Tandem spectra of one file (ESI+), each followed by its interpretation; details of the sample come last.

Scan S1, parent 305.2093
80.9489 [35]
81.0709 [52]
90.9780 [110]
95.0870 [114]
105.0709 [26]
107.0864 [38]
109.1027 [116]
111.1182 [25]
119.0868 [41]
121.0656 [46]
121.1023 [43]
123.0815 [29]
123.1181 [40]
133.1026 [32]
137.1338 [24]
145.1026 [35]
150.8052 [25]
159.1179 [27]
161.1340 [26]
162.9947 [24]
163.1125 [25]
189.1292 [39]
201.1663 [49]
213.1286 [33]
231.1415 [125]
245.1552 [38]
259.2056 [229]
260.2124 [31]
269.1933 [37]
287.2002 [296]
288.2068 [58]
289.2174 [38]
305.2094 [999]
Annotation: Losses from the precursor: H2O to 287.2002, CH2O2 to 259.2056. Small ions: 123.0815 C8H11O+, 107.0864 C8H11+, 81.0709 C6H9+. No confident formula. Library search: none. tR 4.9 min.

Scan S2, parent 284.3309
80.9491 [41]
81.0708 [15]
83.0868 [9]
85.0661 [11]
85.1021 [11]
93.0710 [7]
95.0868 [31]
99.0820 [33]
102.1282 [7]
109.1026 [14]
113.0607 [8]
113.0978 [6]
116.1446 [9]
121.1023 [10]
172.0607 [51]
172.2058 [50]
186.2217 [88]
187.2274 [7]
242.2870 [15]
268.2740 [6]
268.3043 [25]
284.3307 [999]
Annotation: Ion formula probably C19H42N+. A better scan would help confirm this. tR 4.9 min.

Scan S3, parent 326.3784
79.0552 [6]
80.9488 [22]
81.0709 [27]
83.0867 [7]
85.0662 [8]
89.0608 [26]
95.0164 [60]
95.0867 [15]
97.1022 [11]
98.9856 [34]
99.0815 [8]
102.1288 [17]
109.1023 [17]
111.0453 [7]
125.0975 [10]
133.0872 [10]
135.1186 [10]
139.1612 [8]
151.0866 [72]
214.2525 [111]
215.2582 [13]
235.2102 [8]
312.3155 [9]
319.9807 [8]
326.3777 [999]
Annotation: Ion formula probably C22H48N+. The call may need more than this one scan. tR 5.0 min.

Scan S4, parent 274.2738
80.9492 [25]
81.0708 [8] C6H9+
83.0866 [9] C6H11+
88.0762 [60] C4H10NO+
89.0608 [6]
95.0866 [12] C7H11+
99.0457 [6]
99.9886 [8]
102.0924 [11] C5H12NO+
106.0866 [50] C4H12NO2+
109.1028 [9]
117.9987 [8]
119.0869 [5]
123.1186 [6]
203.1457 [8]
204.1481 [10]
210.2241 [35]
211.9855 [10]
228.2347 [9]
229.9971 [10]
233.1554 [30]
235.1705 [9]
256.2637 [52] C16H34NO+ (loss of H2O)
257.2704 [11]
274.2738 [999] C16H36NO2+ precursor
Annotation: [M+H]+ of C16H35NO2; a weak lead is Lauryldiethanolamine, CCCCCCCCCCCCN(CCO)CCO or something close to it. A better scan would help confirm this. tR 5.0 min.
Chance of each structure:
  0.54 Lauryldiethanolamine, CCCCCCCCCCCCN(CCO)CCO as [M+H]+
  0.12 Palmitic acid, CCCCCCCCCCCCCCCC(=O)O as [M+NH4]+
  0.34 other

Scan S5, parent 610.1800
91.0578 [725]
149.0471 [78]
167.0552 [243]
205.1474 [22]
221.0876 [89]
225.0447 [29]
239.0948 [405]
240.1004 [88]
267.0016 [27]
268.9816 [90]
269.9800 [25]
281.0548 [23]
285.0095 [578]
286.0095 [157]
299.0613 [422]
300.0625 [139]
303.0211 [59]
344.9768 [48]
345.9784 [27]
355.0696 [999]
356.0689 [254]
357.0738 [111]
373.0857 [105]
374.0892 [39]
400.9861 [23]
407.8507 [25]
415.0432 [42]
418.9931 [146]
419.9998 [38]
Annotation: Reads as siloxane background ion. tR 4.9 min.

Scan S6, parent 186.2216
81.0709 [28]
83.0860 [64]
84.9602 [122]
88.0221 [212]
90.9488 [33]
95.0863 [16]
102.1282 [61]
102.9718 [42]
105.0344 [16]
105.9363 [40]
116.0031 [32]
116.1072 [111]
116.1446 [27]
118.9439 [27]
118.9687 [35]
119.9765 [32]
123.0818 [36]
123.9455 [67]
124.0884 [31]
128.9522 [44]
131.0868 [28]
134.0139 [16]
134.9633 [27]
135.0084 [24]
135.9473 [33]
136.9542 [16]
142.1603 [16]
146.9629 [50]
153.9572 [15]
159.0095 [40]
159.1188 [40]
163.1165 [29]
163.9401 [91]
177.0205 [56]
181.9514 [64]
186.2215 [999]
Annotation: Ion formula C12H28N+; adduct and structure open. Possibly formed in the source. tR 4.9 min.

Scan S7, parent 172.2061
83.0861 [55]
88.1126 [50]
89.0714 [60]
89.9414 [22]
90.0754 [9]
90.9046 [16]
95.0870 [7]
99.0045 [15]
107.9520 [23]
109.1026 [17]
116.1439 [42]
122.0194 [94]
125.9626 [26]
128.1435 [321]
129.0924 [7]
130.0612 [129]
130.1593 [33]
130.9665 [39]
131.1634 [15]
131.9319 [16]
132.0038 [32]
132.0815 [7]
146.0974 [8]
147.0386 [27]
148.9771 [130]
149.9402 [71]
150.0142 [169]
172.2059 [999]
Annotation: Ion formula probably C11H26N+. tR 5.0 min.

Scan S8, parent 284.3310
80.9486 [8]
99.0807 [8]
102.1281 [24] C6H16N+
172.2062 [16] C11H26N+
186.2216 [327] C12H28N+ (loss of C7H14)
187.2250 [53]
228.2680 [8]
284.3309 [999] C19H42N+ precursor
Annotation: Ion formula probably C19H42N+. tR 5.0 min.

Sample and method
Instrument: Q Exactive
Study design: Skin swabs from the left hip of two human corpses were collected at multiple time points during a forensic decomposition study. The design follows days since placement and the transition before and after body rupture.
This injection: run type: blank
Data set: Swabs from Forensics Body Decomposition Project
